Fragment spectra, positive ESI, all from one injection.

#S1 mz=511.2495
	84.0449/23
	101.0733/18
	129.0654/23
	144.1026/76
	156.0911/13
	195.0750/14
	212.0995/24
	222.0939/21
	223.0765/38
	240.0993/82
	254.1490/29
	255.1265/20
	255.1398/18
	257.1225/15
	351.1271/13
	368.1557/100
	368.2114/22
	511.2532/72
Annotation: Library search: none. No confident formula. Low-mass fragments fit 84.0449 C4H6NO+. It comes off at 265 s.

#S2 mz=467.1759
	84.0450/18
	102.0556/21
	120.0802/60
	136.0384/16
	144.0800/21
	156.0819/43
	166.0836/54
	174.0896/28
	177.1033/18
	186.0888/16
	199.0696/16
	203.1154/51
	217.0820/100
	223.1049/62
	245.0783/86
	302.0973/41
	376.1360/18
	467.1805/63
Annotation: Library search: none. No confident formula. Low-mass fragments fit 156.0819 C11H10N+, 102.0556 C4H8NO2+, 84.0450 C4H6NO+. It comes off at 263 s.

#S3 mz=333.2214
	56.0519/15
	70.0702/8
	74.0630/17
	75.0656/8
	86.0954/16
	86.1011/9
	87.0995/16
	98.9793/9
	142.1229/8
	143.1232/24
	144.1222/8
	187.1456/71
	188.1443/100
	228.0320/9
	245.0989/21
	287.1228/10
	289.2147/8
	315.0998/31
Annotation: Likely formula C15H29N3O5 ([M+H]+, ion C15H30N3O5+). The selected precursor is its M+1 isotope peak. Estimated probability 0.86. It comes off at 265 s.

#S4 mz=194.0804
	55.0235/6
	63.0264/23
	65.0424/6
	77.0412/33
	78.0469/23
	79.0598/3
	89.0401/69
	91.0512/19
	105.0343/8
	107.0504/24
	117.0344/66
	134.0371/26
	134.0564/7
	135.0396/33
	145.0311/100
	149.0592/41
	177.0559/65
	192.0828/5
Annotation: The ion is C10H12NO3+. Much of the strong signal is not assigned to this ion. It comes off at 264 s.

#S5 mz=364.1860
	70.0662/24 C4H8N+
	74.0620/5
	93.0706/4
	103.0558/15
	116.0710/45 C5H10NO2+
	119.0756/7
	120.0810/100 C8H10N+
	142.0846/4
	158.1005/12
	159.0926/8 C10H11N2+
	176.1051/81
	186.0918/11 C12H12NO+
	203.1196/5 C12H15N2O+
	221.1283/52 C12H17N2O2+
	235.1062/5
	249.1197/13
	346.1824/6
	364.1830/10
Annotation: [M+H]+ of C18H25N3O5; probably Phe-Thr-Pro, CC(O)C(NC(=O)C(N)Cc1ccccc1)C(=O)N1CCCC1C(=O)O or a near isomer. Likely class: Carboxylic acids and derivatives. Estimated probability 0.72. It comes off at 261 s.
Ranked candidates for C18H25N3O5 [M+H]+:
Phe-Thr-Pro, CC(O)C(NC(=O)C(N)Cc1ccccc1)C(=O)N1CCCC1C(=O)O: 0.72
none of these: 0.28

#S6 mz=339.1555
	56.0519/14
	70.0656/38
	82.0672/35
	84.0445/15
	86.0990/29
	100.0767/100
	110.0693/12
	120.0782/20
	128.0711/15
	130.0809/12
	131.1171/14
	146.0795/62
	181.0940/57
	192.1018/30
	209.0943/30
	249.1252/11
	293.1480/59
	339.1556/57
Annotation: Best ion formula, uncertain: C16H23N2O6+. This ion alone may not settle the call. It comes off at 266 s.

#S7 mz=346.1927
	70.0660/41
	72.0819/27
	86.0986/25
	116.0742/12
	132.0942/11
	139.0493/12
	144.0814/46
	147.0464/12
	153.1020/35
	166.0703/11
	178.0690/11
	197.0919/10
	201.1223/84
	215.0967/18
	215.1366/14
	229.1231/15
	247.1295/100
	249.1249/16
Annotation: Best ion formula, uncertain: C19H25FN3O2+. It comes off at 264 s.

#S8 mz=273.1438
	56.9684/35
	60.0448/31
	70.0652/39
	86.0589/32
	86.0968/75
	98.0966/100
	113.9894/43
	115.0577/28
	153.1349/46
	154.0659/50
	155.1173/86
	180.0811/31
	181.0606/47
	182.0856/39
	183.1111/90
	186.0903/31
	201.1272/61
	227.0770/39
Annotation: Best ion formula, uncertain: C12H21N2O5+. This scan alone may not settle the call. It comes off at 266 s.

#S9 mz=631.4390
	72.0821/18 C4H10N+
	171.1488/68 C9H19N2O+
	199.1447/100 C10H19N2O2+
	203.1368/11
	217.1505/11
	217.1618/16
	245.1205/11
	247.1030/15 C8H15N4O5+
	276.1256/11
	293.1427/11 C19H19NO2+•
	293.1584/11
	295.1245/20
	316.2248/91 C15H30N3O4+
	338.1878/10 C20H24N3O2+
	392.1727/34
	567.3341/13
	613.2523/26
	613.3449/13
Annotation: Best ion formula, uncertain: C30H59N6O8+. This ion alone may not settle the call. Estimated probability 0.58. It comes off at 262 s.

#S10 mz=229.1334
	77.0410/3
	130.0666/3 C9H8N+
	131.0685/5
	145.0770/7 C9H9N2+
	146.0841/9 C9H10N2+•
	147.0931/7 C9H11N2+
	157.0790/3
	159.0909/10
	161.1067/26 C10H13N2+
	171.0914/7 C11H11N2+
	172.0985/10
	173.1083/9 C11H13N2+
	183.0924/4 C12H11N2+
	185.1071/13 C12H13N2+
	186.1140/3
	199.1229/5 C13H15N2+
	201.1403/3 C13H17N2+
	229.1334/100 C14H17N2O+ precursor
Annotation: Likely formula C14H16N2O ([M+H]+, ion C14H17N2O+). Estimated probability 0.84. It comes off at 265 s.

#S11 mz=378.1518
	70.0673/90
	84.0446/6 C4H6NO+
	104.0531/17 C4H10NS+
	119.0529/6 C5H11OS+
	136.0763/25 C8H10NO+
	139.0523/10
	150.0569/19
	153.1017/100 C8H13N2O+
	167.0736/8 C6H15O3S+
	186.1097/8
	201.1025/39 C12H13N2O+
	229.1004/29 C10H17N2O2S+
	233.1273/42
	247.1116/9 C10H19N2O3S+
	281.1005/38 C10H21N2O3S2+
	281.1416/14
	360.1542/18
	378.1544/72 C15H28N3O4S2+ precursor
Annotation: Likely formula C15H27N3O4S2 ([M+H]+, ion C15H28N3O4S2+). Estimated probability 0.71. It comes off at 267 s.
Ranked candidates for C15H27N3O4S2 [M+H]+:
Pro-Met-Met, CSCCC(NC(=O)C(CCSC)NC(=O)C1CCCN1)C(=O)O: 0.37
Met-Pro-Met, CSCCC(N)C(=O)N1CCCC1C(=O)NC(CCSC)C(=O)O: 0.24
none of these: 0.39

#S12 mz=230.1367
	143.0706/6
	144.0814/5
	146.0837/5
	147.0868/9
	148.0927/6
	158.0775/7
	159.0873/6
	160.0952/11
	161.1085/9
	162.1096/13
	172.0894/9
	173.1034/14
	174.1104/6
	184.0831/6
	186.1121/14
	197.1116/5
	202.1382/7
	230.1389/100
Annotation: The ion is C14H17N2O+. The selected precursor is its M+1 isotope peak. It comes off at 266 s.

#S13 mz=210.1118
	51.0257/5
	53.0407/5
	65.0417/2
	77.0401/67
	91.0547/30 C7H7+
	93.0705/29 C7H9+
	102.0446/2
	103.0540/34 C8H7+
	107.0482/8
	108.0408/5
	121.0653/100 C8H9O+
	134.0573/3
Annotation: Best ion formula, uncertain: C11H16NO3+. This spectrum alone may not be enough to confirm it. Estimated probability 0.72. It comes off at 263 s.

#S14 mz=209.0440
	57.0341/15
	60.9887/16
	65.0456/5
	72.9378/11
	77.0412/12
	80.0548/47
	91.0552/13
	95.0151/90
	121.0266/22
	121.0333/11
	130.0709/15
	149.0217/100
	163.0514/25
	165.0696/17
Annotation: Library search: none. No confident formula. Low-mass fragments fit 91.0552 C7H7+, 57.0341 C3H5O+. It comes off at 266 s.

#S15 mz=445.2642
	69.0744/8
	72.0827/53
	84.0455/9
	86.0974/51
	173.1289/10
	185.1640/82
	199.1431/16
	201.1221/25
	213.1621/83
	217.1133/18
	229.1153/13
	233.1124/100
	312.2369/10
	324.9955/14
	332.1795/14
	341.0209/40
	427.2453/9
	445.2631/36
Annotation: Best ion formula, uncertain: C20H37N4O7+. This scan alone may not settle the call. It comes off at 263 s.

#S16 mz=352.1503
	69.0708/12 C5H9+
	86.0981/56
	91.0550/10 C7H7+
	103.0573/10
	119.0494/14 C8H7O+
	120.0801/35 C8H10N+
	123.0434/18
	136.0739/40
	137.1086/9 C8H13N2+
	142.0506/11 C6H8NO3+
	143.1188/100 C7H15N2O+
	159.0758/46 C6H11N2O3+
	165.0541/24
	166.0876/23 C9H12NO2+
	182.0797/30
	187.0700/10
	216.1022/15 C13H14NO2+
	288.1265/10
Annotation: [M+H]+ of C16H21N3O6; a weak lead is Asp-Ala-Phe, CC(NC(=O)C(N)CC(=O)O)C(=O)NC(Cc1ccccc1)C(=O)O or something close to it. This scan alone may not settle the call. Estimated probability 0.58. It comes off at 261 s.
Ranked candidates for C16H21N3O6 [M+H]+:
Asp-Ala-Phe, CC(NC(=O)C(N)CC(=O)O)C(=O)NC(Cc1ccccc1)C(=O)O: 0.58
none of these: 0.42

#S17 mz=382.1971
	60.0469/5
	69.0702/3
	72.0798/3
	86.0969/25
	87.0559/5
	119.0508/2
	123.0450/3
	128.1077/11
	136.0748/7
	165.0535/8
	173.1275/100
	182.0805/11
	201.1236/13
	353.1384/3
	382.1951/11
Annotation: The ion is C18H28N3O6+. It comes off at 264 s.

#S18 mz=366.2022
	84.0435/25
	86.0972/67 C5H12N+
	102.0558/25 C4H8NO2+
	120.0811/83 C8H10N+
	136.0770/41 C8H10NO+
	147.0427/35 C7H5N3O+•
	155.0835/41
	157.1325/52
	166.0852/23
	169.0974/22 C8H13N2O2+
	173.0901/100
	182.0786/35 C4H12N3O5+
	185.1276/31
	201.0818/33
	231.1075/26
	249.1565/26
	253.1191/39 C12H17N2O4+
	366.2042/66 C18H28N3O5+ precursor
Annotation: Likely formula C18H27N3O5 ([M+H]+, ion C18H28N3O5+). Likely class: Polypeptides. Estimated probability 0.91. It comes off at 263 s.

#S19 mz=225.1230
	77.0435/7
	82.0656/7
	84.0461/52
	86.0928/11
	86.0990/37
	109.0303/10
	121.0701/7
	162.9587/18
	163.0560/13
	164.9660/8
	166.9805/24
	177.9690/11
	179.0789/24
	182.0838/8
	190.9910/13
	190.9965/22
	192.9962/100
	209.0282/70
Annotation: Best ion formula, uncertain: C11H17N2O3+. This scan alone may not settle the call. Much of the strong signal is not assigned to this ion. It comes off at 267 s.

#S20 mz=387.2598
	70.0685/16
	72.0832/36
	86.0977/54 C5H12N+
	175.1057/35
	181.0655/11 C13H9O+
	183.1451/8
	185.1665/100 C10H21N2O+
	213.1617/51 C11H21N2O2+
	229.1569/36 C11H21N2O3+
	236.1264/6 C8H18N3O5+
	237.1116/13
	237.1317/12
	255.1084/7
	297.0980/6
	300.1439/10
	313.1371/6
	351.1537/8
	369.1581/11
Annotation: Likely formula C18H34N4O5 ([M+H]+, ion C18H35N4O5+). Estimated probability 0.80. It comes off at 267 s.

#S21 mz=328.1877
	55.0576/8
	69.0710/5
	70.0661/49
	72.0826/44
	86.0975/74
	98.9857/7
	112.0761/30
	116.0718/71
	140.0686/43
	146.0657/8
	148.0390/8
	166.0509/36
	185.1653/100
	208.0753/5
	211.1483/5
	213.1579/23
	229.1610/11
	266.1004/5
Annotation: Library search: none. No confident formula. Low-mass fragments fit 116.0718 C5H10NO2+, 86.0975 C5H12N+, 70.0661 C4H8N+, 69.0710 C5H9+. It comes off at 262 s.

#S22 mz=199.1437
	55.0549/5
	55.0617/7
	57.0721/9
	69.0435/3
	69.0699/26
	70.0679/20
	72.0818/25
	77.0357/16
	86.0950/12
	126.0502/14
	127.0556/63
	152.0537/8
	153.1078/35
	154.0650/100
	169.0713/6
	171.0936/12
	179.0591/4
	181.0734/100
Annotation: Best ion formula, uncertain: C10H19N2O2+. This ion alone may not settle the call. Much of the strong signal is not assigned to this ion. It comes off at 262 s.

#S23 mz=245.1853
	56.0530/3
	57.0590/3
	69.0720/24
	81.0341/6 C5H5O+
	82.0389/3
	86.0977/100 C5H12N+
	132.1004/3
	181.0766/3
	182.0869/3
	195.0897/2
	197.1050/13
	209.1065/5
	227.1166/3
Annotation: Likely formula C12H24N2O3 ([M+H]+, ion C12H25N2O3+). This scan alone may not settle the call. Estimated probability 0.75. It comes off at 261 s.

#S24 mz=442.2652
	70.0678/23
	86.0971/12 C5H12N+
	120.0869/3
	136.0777/3
	138.0921/3
	169.1371/5
	183.1084/6 C4H15N4O4+
	215.1377/100
	228.1369/9
	253.1100/4
	279.1407/6
	281.0709/4
	295.1246/4
	311.1649/4
	329.0781/4
	338.0903/3
	352.1253/4
	424.1904/16
Annotation: Best ion formula, uncertain: C20H36N5O6+. Estimated probability 0.77. It comes off at 267 s.

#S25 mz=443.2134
	84.0450/30 C4H6NO+
	86.0971/18 C5H12N+
	129.0689/19
	130.0495/21 C5H8NO3+
	148.0603/100 C5H10NO4+
	169.1357/11
	181.0431/14
	197.1259/62 C5H17N4O4+
	201.0853/22
	213.1216/15
	215.1401/42 C10H19N2O3+
	216.1425/28
	219.0965/50
	225.1260/12 C14H15N3+•
	247.0986/15 C14H15O4+
	296.1656/21 C17H20N4O+•
	309.0871/19 C14H15NO7+•
	425.1692/15
Annotation: Best ion formula, uncertain: C19H31N4O8+. Estimated probability 0.60. It comes off at 265 s.

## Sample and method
Source given for the study: vinegar
MS platform: Agilent 5977B,  TripleTOF5600
Material: commercial vinegar
Dataset: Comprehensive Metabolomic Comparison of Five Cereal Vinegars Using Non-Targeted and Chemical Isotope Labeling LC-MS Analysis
